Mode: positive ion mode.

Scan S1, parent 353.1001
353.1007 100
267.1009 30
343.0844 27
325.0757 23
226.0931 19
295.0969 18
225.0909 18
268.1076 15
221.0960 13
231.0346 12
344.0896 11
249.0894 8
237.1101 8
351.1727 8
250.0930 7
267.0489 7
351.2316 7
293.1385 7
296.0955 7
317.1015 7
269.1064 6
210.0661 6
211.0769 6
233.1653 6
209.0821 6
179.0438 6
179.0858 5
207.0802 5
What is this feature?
Ion formula probably C18H18NaO6+. This scan alone may not settle the call. RT = 3.7 min

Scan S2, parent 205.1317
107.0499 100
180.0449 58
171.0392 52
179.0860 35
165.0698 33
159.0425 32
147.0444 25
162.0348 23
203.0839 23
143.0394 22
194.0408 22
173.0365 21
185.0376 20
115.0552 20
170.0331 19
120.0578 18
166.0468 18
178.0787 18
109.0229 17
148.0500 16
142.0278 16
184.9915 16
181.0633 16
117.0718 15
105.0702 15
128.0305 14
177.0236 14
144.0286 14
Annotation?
Ion formula probably C10H18N2NaO+. Another ion of the same compound would help confirm this. Some main peaks are unassigned, so the spectrum may be mixed. RT = 3.7 min

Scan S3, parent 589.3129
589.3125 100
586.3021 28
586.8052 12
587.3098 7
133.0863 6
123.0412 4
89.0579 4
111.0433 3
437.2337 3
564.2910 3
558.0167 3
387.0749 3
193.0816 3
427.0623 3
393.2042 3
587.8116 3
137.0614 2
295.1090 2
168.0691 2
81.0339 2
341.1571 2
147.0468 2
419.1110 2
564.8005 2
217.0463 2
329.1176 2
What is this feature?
Small ions: 133.0863 C6H13O3+, 81.0339 C5H5O+. Possible markers: 133.0863 (polyethylene glycol unit). No confident formula. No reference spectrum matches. RT = 3.8 min

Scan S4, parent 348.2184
348.2187 100 C20H30NO4+ precursor
230.1546 96 C15H20NO+
231.1571 24
248.1670 21
249.1669 10
202.1610 10
269.0731 8
147.1170 8 C11H15+
101.0595 8 C5H9O2+
120.0825 7
251.0550 7
106.0646 7 C7H8N+
232.1640 7
121.1043 6
218.1148 6
145.1007 6 C11H13+
143.0856 6 C11H11+
275.1938 5
211.0683 5
229.1451 5 C12H21O4+
133.0620 5
149.0999 5
122.0628 4
Which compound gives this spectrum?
Composition C20H30NO4+; not identified further. This scan alone may not settle the call. Confidence 0.93. RT = 3.8 min

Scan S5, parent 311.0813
156.0772 100 C6H10N3O2+
108.0447 39 C6H6NO+
156.0117 36 C6H6NO2S+
311.0810 15 C12H15N4O4S+ precursor
92.0500 15 C6H6N+
154.0614 11 C6H8N3O2+
245.1038 11 C12H13N4O2+
173.0588 9
218.0237 8 C6H8N3O4S+
157.0797 7
155.0687 7
230.0800 4
141.0533 4
127.0505 4
157.0146 3
109.0478 3
157.0488 2
110.0605 2
158.0077 2
93.0557 1
174.0624 1
246.1069 1
236.0344 1
125.0579 1
140.0463 1
65.0396 1
Annotation?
[M+H]+ of C12H14N4O4S, probably Sulfadimethoxine, COc1cc(NS(=O)(=O)c2ccc(N)cc2)nc(OC)n1. Confidence 0.79. RT = 3.9 min.
Ranked candidates for C12H14N4O4S [M+H]+: 0.79 Sulfadimethoxine, COc1cc(NS(=O)(=O)c2ccc(N)cc2)nc(OC)n1; 0.09 sulphamoprine, COc1cc(OC)nc(NS(=O)(=O)c2ccc(N)cc2)n1; 0.05 Sulfadoxine, COc1ncnc(NS(=O)(=O)c2ccc(N)cc2)c1OC; 0.07 other

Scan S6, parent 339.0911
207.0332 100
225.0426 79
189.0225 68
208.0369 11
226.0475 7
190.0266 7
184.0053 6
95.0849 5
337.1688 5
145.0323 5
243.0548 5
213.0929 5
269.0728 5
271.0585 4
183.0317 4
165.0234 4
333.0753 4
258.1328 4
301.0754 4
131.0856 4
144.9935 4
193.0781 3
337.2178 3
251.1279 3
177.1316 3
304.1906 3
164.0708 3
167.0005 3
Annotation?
Likely siloxane background ion. Confidence 0.95. RT = 3.9 min

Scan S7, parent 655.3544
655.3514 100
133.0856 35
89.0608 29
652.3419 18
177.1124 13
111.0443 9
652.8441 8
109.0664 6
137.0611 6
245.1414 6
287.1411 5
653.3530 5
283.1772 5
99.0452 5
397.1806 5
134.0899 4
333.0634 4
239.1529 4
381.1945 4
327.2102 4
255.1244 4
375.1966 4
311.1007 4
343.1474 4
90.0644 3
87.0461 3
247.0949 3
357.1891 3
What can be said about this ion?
Small ions: 99.0452 C5H7O2+, 89.0608 C4H9O2+. Possible markers: 89.0608 (polyethylene glycol unit). No confident formula. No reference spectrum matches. RT = 4.0 min

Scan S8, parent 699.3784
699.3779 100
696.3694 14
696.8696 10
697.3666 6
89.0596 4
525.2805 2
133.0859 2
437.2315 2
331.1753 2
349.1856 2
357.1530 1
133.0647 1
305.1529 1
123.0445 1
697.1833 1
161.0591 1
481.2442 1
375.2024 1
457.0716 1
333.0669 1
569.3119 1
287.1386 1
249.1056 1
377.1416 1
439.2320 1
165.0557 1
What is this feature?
Small ions: 89.0596 C4H9O2+. Possible markers: 89.0596 (polyethylene glycol unit). No confident formula. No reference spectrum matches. RT = 4.0 min

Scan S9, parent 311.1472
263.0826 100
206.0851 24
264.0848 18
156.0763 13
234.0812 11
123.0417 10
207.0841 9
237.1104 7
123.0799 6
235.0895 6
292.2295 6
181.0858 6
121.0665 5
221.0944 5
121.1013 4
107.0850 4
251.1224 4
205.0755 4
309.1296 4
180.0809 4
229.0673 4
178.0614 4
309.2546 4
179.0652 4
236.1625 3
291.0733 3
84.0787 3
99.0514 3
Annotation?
Ion formula probably C14H24NaO6+. This spectrum alone may not be enough to confirm it. Some main peaks are unassigned, so the spectrum may be mixed. RT = 4.1 min

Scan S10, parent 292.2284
292.2278 100 C18H30NO2+ precursor
274.2170 96 C18H28NO+
246.2228 20 C17H28N+
120.0827 13
176.1469 13
275.2182 11
237.1120 6
121.0877 6
247.2242 5
163.1377 5
235.1304 5
258.0485 5
93.0712 5
227.0461 5
139.0090 4
189.0385 4
107.0463 4
147.0030 4
167.0208 4
What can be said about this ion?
Ion C18H30NO2+, likely [M+H]+ of C18H29NO2; structure open. This scan alone may not settle the call. Confidence 0.76. RT = 4.3 min

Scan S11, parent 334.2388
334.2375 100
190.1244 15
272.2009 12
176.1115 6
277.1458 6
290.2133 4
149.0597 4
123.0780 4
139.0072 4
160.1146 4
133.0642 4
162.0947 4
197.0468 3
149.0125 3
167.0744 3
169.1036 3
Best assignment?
Ion formula probably C20H32NO3+. RT = 4.3 min

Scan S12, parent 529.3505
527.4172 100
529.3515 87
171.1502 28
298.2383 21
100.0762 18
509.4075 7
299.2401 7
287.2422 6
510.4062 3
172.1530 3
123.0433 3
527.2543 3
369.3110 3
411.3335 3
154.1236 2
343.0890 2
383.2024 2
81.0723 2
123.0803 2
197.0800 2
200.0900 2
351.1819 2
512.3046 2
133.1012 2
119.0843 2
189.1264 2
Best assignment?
Small ions: 171.1502 C9H19N2O+, 100.0762 C5H10NO+. No confident formula. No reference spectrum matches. RT = 4.3 min

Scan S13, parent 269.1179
175.0756 100 C11H11O2+
176.0764 13
107.0485 11 C7H7O+
251.1095 10
123.0805 10 C8H11O+
133.0681 9
227.1067 8 C15H15O2+
149.0112 8
267.1208 7
119.0857 6 C9H11+
225.0946 6
212.0747 6
236.0855 6
209.0923 5
163.1177 5
160.1521 5
140.9965 5
161.0616 5
162.0701 5
170.0619 5
98.9745 5
109.0991 5
131.0022 5
Annotation?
Composition C17H17O3+; not identified further. This scan alone may not settle the call. Confidence 0.98. RT = 4.4 min.
Ranked candidates for C17H18O4 [M+H-H2O]+: 0.30 Diphenolic acid, CC(CCC(=O)O)(c1ccc(O)cc1)c1ccc(O)cc1; 0.70 other

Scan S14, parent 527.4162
527.4187 100 C28H55N4O5+ precursor
100.0756 28 C5H10NO+
298.2386 26 C17H32NO3+
171.1480 21
181.0861 9 C10H13O3+
209.0758 8
195.0997 7
525.2867 7
223.0963 6 C12H15O4+
413.1814 6
97.0627 6
323.1427 5
299.2401 5
181.0468 5
269.2368 4
393.1854 4
411.3198 4
Best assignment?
Ion C28H55N4O5+, likely [M+H]+ of C28H54N4O5; structure open. This scan alone may not settle the call. Confidence 0.89. RT = 4.4 min

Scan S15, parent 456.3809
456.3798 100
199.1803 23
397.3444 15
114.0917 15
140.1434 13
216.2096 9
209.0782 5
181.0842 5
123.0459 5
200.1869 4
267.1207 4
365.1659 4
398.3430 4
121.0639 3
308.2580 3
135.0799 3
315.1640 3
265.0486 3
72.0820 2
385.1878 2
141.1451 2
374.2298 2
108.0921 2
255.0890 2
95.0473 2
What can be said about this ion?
Small ions: 140.1434 C9H18N+, 114.0917 C6H12NO+. Ranked ion formulas (unconfirmed): C25H50N3O4+ (57% of fragment height). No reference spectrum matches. RT = 4.4 min

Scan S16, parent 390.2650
390.2646 100 C23H36NO4+ precursor
272.2017 25 C18H26NO+
290.2143 18
273.2101 11 C18H27NO+•
101.0591 6 C5H9O2+
291.2182 6
244.2075 4 C17H26N+
149.0202 4
274.2204 4
208.1313 2
What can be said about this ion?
Ion C23H36NO4+, likely [M+H]+ of C23H35NO4; structure open. Confidence 0.79. RT = 4.5 min

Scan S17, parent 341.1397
267.1019 100 C17H15O3+
249.0920 85 C17H13O2+
295.0974 43 C18H15O4+
225.0918 38 C15H13O2+
221.0981 34
277.0863 22 C18H13O3+
253.0868 15 C16H13O3+
268.1056 15
231.0814 14 C17H11O+
207.0805 13 C15H11O+
107.0484 10
296.1003 10
250.0913 8
197.0993 8
222.1001 6
119.0846 6
239.1104 6
219.0846 5
278.0897 5
123.0821 5
173.0579 5
181.0850 5
195.0814 5 C14H11O+
131.0508 5
193.1014 5 C15H13+
93.0706 5 C7H9+
121.0665 5
123.0419 5
Best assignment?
Ion C20H21O5+, likely [M+H]+ of C20H20O5; structure open. Confidence 0.83. RT = 4.5 min

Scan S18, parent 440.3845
440.3846 100 C25H50N3O3+ precursor
310.2760 24 C19H36NO2+
185.1670 21
114.0923 15 C6H12NO+
109.1020 7 C8H13+
237.1093 7
311.2758 6 C23H35+
193.0834 5
123.0430 5
126.1274 4 C8H16N+
381.3498 4 C23H45N2O2+
251.1208 3
111.1190 3
186.1704 3
438.2886 3
267.0971 3
181.0833 3
131.1188 3 C6H15N2O+
267.1226 2
95.0856 2 C7H11+
133.0631 2
197.0598 2
223.0330 2
251.1531 2
287.1722 2
422.2455 2
Best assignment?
Ion formula probably C25H50N3O3+. Confidence 0.54. RT = 4.6 min

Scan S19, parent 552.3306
552.3338 100 C31H47NNaO6+ precursor
534.3209 33 C31H45NNaO5+
535.3304 15 C31H46NNaO5+•
207.1733 9 C12H24NaO+
453.3383 9 C30H45O3+
209.0780 8
550.3458 7
536.3313 7
323.1464 7 C15H24NaO6+
221.1188 7 C13H17O3+
147.0848 7
263.1305 6 C18H17NO+•
207.0648 6 C11H11O4+
279.1671 6
137.0591 6
231.1328 6
420.9859 6
211.0914 5
349.1686 5
277.1401 5 C14H22NaO4+
386.2643 5
549.3247 5
153.0553 5 C8H9O3+
143.0832 5
251.1254 5 C12H20NaO4+
471.3647 5
Which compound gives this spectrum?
Ion formula probably C31H47NNaO6+. Confidence 0.57. RT = 5.1 min

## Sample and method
Sample origin: Rhinoceros unicornis
Acquired on: maXis
Study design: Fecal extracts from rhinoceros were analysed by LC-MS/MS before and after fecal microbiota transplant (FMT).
Method: maXis C18 UHPLC positive
Extract: methanol
Material: feces
Study: SD Zoo - Rhino FMT - Maxis
